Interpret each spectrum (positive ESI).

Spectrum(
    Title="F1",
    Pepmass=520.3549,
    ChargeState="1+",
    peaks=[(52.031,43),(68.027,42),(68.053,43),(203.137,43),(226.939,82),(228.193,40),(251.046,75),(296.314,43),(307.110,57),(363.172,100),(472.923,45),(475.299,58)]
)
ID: Tentative composition C30H51NO4P+. This scan alone may not settle the call. Retention time: 50 s. CE 35.

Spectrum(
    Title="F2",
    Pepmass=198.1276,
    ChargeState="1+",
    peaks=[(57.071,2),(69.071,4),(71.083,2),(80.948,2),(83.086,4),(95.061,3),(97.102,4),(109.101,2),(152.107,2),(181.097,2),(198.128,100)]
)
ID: Tentative composition C14H16N+. The spectrum may be mixed. Retention time: 50 s. CE 35.

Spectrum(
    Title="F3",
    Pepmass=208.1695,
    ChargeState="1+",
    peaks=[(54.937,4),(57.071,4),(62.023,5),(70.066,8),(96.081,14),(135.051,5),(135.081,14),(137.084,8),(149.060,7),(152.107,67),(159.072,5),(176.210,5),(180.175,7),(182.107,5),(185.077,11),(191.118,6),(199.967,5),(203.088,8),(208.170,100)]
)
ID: Composition C13H22NO+; not identified further. This scan alone may not settle the call. (p = 0.96). Retention time: 51 s. CE 35.
Assigned peaks: 57.071 C4H9+; 70.066 C4H8N+; 96.081 C6H10N+; 135.081 C9H11O+ (C4H11N lost); 137.084 C8H11NO+•; 152.107 C9H14NO+ (C4H8 lost); 180.175 C12H22N+ (CO lost); 208.170 precursor

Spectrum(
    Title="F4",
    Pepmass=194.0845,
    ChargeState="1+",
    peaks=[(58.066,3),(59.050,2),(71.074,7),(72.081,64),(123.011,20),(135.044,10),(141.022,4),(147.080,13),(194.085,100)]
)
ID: Tentative composition C7H16NO3S+. (p = 0.77). Retention time: 40 s. CE 35.
Assigned peaks: 58.066 C3H8N+; 72.081 C4H10N+; 123.011 C3H7O3S+ (C4H9N lost); 194.085 precursor

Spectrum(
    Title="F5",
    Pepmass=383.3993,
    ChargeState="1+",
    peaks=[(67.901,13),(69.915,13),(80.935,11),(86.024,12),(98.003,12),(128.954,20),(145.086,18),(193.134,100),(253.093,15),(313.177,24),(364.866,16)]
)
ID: Fragments with one fitting formula: 145.086 C7H13O3+, 86.024 C3H4NO2+. Ranked ion formulas (unconfirmed): C24H51N2O+ (score 0.24, explains 20%). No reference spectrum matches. Retention time: 43 s. CE 35.

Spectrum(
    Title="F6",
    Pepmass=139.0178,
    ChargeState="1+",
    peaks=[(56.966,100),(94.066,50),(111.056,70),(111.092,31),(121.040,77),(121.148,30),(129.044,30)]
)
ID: Reads as calcium adduct ion (CaC4H7N2O+). This scan alone may not settle the call. (p = 0.90). Retention time: 54 s. CE 35.

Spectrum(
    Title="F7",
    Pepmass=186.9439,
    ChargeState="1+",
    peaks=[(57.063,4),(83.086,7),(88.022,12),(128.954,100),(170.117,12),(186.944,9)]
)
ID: Likely inorganic or metal-containing ion. This scan alone may not settle the call. (p = 0.78). Retention time: 53 s. CE 35.

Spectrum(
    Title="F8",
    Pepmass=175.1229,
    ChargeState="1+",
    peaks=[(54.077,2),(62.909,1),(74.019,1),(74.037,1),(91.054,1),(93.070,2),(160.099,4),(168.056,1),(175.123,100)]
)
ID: Tentative composition C11H15N2+. (p = 0.84). Retention time: 46 s. CE 35.
Ranked candidates for C11H14N2 [M+H]+: N,5,6-trimethyl-3-prop-2-enylidenepyridin-2-imine, C=CC=C1C=C(C)C(C)=NC1=NC, p=39%; 6,6-dimethyl-1,4-dihydrocyclohepta[b]pyrazine, CC1(C)C=CC=C2NC=CNC2=C1, p=8%; 2-but-1-en-2-yl-6-ethenylpyridin-3-amine, C=Cc1ccc(N)c(C(=C)CC)n1, p=4%; other, p=49%
Assigned peaks: 91.054 C7H7+ (C4H8N2 lost); 93.070 C7H9+ (C4H6N2 lost); 160.099 C10H12N2+•; 175.123 precursor

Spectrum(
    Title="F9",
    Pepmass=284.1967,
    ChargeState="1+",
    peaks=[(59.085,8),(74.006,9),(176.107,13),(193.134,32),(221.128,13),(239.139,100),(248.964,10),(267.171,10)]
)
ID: Tentative composition C14H26N3O3+. Retention time: 40 s. CE 35.

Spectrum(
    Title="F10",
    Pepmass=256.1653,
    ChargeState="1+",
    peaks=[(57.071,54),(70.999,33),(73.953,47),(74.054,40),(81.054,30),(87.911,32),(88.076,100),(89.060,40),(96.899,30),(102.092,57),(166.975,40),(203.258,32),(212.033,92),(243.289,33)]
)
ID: Tentative composition C12H22N3O3+. This scan alone may not settle the call. The spectrum may be mixed. Retention time: 51 s. CE 35.

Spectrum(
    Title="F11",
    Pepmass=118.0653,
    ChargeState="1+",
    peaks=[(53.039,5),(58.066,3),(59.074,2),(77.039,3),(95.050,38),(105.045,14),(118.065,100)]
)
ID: Tentative composition C8H8N+. Retention time: 48 s. CE 35.

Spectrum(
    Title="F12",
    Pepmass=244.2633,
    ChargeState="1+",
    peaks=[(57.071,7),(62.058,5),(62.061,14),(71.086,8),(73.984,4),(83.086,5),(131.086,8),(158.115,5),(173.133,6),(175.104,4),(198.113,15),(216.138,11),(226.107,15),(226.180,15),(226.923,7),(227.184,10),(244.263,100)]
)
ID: Ion C15H34NO+, likely [M+H]+ of C15H33NO; structure open. The spectrum may be mixed. Retention time: 51 s. CE 35.

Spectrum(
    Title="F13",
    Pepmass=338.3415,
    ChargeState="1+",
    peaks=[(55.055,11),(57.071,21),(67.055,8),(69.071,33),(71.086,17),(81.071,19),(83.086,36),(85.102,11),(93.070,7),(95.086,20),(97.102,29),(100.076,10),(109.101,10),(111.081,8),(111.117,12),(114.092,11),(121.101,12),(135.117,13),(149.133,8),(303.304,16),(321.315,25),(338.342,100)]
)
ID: Ion C22H44NO+, likely [M+H]+ of C22H43NO; structure open. (p = 0.94). Retention time: 51 s. CE 35.
Assigned peaks: 55.055 C4H7+; 57.071 C4H9+; 67.055 C5H7+; 69.071 C5H9+; 71.086 C5H11+; 81.071 C6H9+; 83.086 C6H11+; 85.102 C6H13+; 93.070 C7H9+; 95.086 C7H11+; 97.102 C7H13+; 100.076 C5H10NO+; 109.101 C8H13+; 111.081 C7H11O+; 111.117 C8H15+; 114.092 C6H12NO+; 121.101 C9H13+; 135.117 C10H15+; 149.133 C11H17+; 338.342 precursor

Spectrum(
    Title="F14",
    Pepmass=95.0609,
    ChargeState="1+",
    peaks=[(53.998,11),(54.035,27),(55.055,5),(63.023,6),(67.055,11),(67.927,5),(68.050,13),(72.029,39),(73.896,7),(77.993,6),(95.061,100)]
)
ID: Precursor loses HCN to 68.050. Fragments with one fitting formula: 67.055 C5H7+, 63.023 C5H3+. Formula: undetermined. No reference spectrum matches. The spectrum may be mixed. Retention time: 54 s. CE 35.

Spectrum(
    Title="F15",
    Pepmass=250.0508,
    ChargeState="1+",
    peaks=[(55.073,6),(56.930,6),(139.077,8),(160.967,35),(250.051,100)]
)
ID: Likely inorganic or metal-containing ion. (p = 0.65). Retention time: 44 s. CE 35.

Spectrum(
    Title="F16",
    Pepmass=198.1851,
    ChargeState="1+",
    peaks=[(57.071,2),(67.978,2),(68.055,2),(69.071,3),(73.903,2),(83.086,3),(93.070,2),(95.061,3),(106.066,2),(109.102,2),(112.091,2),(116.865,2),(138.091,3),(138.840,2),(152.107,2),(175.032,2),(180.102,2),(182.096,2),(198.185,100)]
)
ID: Composition C12H24NO+; not identified further. Retention time: 45 s. CE 35.

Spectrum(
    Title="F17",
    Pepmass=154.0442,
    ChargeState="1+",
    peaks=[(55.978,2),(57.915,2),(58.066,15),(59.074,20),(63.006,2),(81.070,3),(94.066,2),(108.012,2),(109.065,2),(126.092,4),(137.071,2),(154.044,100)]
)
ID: Fragments with one fitting formula: 109.065 C7H9O+, 94.066 C6H8N+, 81.070 C6H9+. Formula: undetermined. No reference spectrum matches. Retention time: 33 s. CE 35.

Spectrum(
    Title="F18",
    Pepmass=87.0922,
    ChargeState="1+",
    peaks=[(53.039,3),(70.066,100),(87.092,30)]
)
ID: Ion C4H11N2+, likely [M+H]+ of C4H10N2; structure open. (p = 0.85). Retention time: 46 s. CE 35.
Ranked candidates for C4H10N2 [M+H]+: 2-methylprop-1-ene-1,1-diamine, CC(C)=C(N)N, p=11%; 1-imino-2-methylpropan-2-amine, CC(C)(N)C=N, p=4%; but-3-ene-1,1-diamine, C=CCC(N)N, p=4%; 2-(methylideneamino)propan-2-amine, C=NC(C)(C)N, p=4%; pyrrolidin-3-amine, NC1CCNC1, p=3%; other, p=74%
Assigned peaks: 70.066 C4H8N+ (NH3 lost); 87.092 precursor

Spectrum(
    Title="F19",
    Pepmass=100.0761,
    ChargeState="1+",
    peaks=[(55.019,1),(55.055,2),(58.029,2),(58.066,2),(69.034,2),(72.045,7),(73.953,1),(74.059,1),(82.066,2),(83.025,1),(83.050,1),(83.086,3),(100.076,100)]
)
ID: Ion C5H10NO+, likely [M+H]+ of C5H9NO; structure open. (p = 0.87). Retention time: 42 s. CE 35.
Ranked candidates for C5H9NO [M+H]+: Butyl isocyanate, CCCCN=C=O, p=16%; 4-ethylazetidin-2-one, CCC1CC(=O)N1, p=7%; other, p=77%
Assigned peaks: 55.019 C3H3O+ (C2H7N lost); 55.055 C4H7+ (CH3NO lost); 58.029 C2H4NO+ (C3H6 lost); 58.066 C3H8N+ (C2H2O lost); 69.034 C4H5O+ (CH5N lost); 72.045 C3H6NO+ (C2H4 lost); 74.059 C3H8NO+ (C2H2 lost); 82.066 C5H8N+ (H2O lost); 83.050 C5H7O+ (NH3 lost); 100.076 precursor

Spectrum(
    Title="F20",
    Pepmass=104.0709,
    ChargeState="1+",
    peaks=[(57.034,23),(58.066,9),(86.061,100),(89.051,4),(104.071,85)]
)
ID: Likely 3-aminoisobutanoic acid, CC(CN)C(=O)O (C4H9NO2, [M+H]+). (p = 0.80). Retention time: 47 s. CE 35.
Ranked candidates for C4H9NO2 [M+H]+: 3-aminoisobutanoic acid, CC(CN)C(=O)O, p=80%; other, p=20%
Assigned peaks: 57.034 C3H5O+ (CH5NO lost); 58.066 C3H8N+ (CH2O2 lost); 86.061 C4H8NO+ (H2O lost); 104.071 precursor

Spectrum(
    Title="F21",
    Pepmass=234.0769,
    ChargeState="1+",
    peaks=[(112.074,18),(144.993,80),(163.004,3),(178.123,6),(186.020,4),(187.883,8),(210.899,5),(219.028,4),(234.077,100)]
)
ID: Tentatively C[N+](C)(CCO)CCCS(=O)(=O)[O-] (C7H17NO4S, [M+Na]+). (p = 0.54). Retention time: 40 s. CE 35.
Ranked candidates for C7H17NO4S [M+Na]+: C[N+](C)(CCO)CCCS(=O)(=O)[O-], p=54%; other, p=46%
Assigned peaks: 112.074 C4H11NNaO+; 144.993 C3H6NaO3S+ (C4H11NO lost); 163.004 C3H8NaO4S+ (C4H9N lost); 234.077 precursor

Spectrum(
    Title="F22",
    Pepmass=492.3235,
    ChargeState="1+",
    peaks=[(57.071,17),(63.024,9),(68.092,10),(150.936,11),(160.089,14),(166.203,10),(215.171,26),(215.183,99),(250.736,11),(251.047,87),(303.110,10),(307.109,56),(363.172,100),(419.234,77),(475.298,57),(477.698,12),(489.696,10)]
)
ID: Ion C28H47NO4P+, likely [M+NH4]+ of C28H43O4P; structure open. Retention time: 35 s. CE 35.

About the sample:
Mass spectrometer: Q Exactive
Study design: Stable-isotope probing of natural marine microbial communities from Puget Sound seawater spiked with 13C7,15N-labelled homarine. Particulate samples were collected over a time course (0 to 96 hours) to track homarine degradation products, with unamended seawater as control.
Method: HILIC positive mode DDA
Run type: standard
Material: standard mix of compounds in water
Sample: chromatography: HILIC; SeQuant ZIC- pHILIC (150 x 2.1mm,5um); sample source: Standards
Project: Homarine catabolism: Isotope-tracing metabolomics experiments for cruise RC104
